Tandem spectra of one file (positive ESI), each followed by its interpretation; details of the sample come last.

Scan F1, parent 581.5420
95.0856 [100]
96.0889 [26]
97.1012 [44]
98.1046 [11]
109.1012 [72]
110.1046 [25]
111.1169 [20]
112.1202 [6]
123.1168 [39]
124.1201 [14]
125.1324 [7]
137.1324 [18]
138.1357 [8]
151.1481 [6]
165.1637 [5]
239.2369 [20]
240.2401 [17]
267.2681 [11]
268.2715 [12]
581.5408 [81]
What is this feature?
Small ions: 151.1481 C11H19+, 137.1324 C10H17+, 125.1324 C9H17+, 123.1168 C9H15+, 111.1169 C8H15+, 109.1012 C8H13+, 97.1012 C7H13+, 95.0856 C7H11+. Candidate ion formulas, none certain: C39H69N2O+ 0.08. Eluted at 63.1 min.

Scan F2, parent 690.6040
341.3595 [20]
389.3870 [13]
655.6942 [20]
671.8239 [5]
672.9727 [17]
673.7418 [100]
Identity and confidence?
Ion formula C43H80NO5+; adduct and structure open. This scan alone may not settle the call. Much of the strong signal is not assigned to this ion. Eluted at 63.1 min.

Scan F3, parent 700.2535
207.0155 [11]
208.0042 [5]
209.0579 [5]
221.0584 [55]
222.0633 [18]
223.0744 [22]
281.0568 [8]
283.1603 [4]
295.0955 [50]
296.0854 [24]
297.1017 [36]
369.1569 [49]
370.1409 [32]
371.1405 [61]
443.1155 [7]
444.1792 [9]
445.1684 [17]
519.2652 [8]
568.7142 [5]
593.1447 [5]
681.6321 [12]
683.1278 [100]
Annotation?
Likely siloxane background ion. This scan alone may not settle the call. Eluted at 63.3 min.

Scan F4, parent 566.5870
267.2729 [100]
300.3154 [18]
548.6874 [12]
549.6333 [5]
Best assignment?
Ion formula probably C37H76NO2+. This scan alone may not settle the call. Much of the strong signal is not assigned to this ion. Eluted at 63.3 min.

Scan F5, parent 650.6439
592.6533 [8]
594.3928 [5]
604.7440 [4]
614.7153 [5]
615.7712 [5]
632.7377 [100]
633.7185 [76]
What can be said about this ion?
Ion formula probably C42H84NO3+. This scan alone may not settle the call. Much of the strong signal is not assigned to this ion. Eluted at 63.4 min.

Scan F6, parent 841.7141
184.0369 [100] "C4H11NO5P+"
340.0978 [5]
656.7434 [7]
700.8595 [4]
781.8696 [5]
782.7845 [7]
823.8760 [43]
What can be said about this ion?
Lipid SM 44:2;O2 (C49H97N2O6P, [M+H]+); chains and positions are not fixed. This scan alone may not settle the call. Eluted at 63.5 min.

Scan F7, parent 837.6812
146.9815 [12] "C2H5NaO4P+"
184.0730 [8]
654.6144 [100]
778.6066 [47] "C44H86NNaO6P+ (loss of C3H9N)"
837.6827 [7] "precursor"
Best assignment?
Probably SM 42:1;O2, C47H95N2O6P, as [M+Na]+. Eluted at 63.6 min.

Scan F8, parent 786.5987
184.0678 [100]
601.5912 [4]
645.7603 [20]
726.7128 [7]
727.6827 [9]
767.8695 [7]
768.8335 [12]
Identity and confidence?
Ion formula C44H85NO8P+; adduct and structure open. Much of the strong signal is not assigned to this ion. Eluted at 63.7 min.

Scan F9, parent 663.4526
439.2031 [13] "C26H32O4P+"
495.2650 [100] "C30H40O4P+"
551.3279 [79] "C34H48O4P+"
607.3902 [29] "C38H56O4P+ (loss of C4H8)"
663.4531 [4] "precursor"
Identity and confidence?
[M+H]+ of C42H63O4P; probably Tris(2,4-di-tert-butylphenyl)phosphate, CC(C)(C)c1ccc(OP(=O)(Oc2ccc(C(C)(C)C)cc2C(C)(C)C)Oc2ccc(C(C)(C)C)cc2C(C)(C)C)c(C(C)(C)C)c1 or a near isomer. Likely class: Organic phosphoric acids and derivatives. Eluted at 63.7 min.
Possible structures for C42H63O4P [M+H]+ (probability): Tris(2,4-di-tert-butylphenyl)phosphate, CC(C)(C)c1ccc(OP(=O)(Oc2ccc(C(C)(C)C)cc2C(C)(C)C)Oc2ccc(C(C)(C)C)cc2C(C)(C)C)c(C(C)(C)C)c1 (40%); tris(3,5-ditert-butylphenyl) phosphate, CC(C)(C)c1cc(OP(=O)(Oc2cc(C(C)(C)C)cc(C(C)(C)C)c2)Oc2cc(C(C)(C)C)cc(C(C)(C)C)c2)cc(C(C)(C)C)c1 (4%); not listed (56%)

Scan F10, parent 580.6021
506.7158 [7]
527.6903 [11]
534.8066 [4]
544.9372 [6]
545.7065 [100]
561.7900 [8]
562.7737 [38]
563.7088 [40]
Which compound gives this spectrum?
Ion formula probably C38H78NO2+. This scan alone may not settle the call. Eluted at 64.0 min.

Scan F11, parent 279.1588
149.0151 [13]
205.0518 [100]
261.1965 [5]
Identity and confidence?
Ion formula C16H23O4+; adduct and structure open. This scan alone may not settle the call. Much of the strong signal is not assigned to this ion. Eluted at 64.0 min.

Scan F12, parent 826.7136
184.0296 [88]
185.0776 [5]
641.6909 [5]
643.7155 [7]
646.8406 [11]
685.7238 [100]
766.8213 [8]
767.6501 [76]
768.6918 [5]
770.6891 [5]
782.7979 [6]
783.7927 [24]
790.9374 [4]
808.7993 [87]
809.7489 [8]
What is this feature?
Tentatively the lipid HexCer 43:0;O3 (C49H97NO9, [M+H-H2O]+). Eluted at 64.1 min.

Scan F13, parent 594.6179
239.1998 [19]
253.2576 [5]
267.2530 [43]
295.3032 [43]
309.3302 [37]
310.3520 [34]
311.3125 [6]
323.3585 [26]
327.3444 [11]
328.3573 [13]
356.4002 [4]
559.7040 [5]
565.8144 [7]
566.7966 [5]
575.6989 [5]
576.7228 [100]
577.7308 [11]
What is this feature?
Ion formula probably C39H80NO2+. Eluted at 64.1 min.

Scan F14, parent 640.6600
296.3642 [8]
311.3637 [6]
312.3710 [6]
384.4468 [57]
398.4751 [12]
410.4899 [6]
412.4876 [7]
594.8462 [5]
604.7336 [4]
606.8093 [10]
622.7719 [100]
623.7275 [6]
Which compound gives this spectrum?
Ion formula probably C41H86NO3+. This scan alone may not settle the call. Much of the strong signal is not assigned to this ion. Eluted at 64.2 min.

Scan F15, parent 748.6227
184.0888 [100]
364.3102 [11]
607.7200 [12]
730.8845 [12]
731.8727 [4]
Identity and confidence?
Probably PC O-34:0, C42H86NO7P, as [M+H]+. This scan alone may not settle the call. Eluted at 64.3 min.

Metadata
Sample origin: Homo sapiens
MS platform: LTQ Orbitrap Velos
Treatment: icMERS-CoV infection
Material: primary lung fibroblasts
Time: 48 h
Method: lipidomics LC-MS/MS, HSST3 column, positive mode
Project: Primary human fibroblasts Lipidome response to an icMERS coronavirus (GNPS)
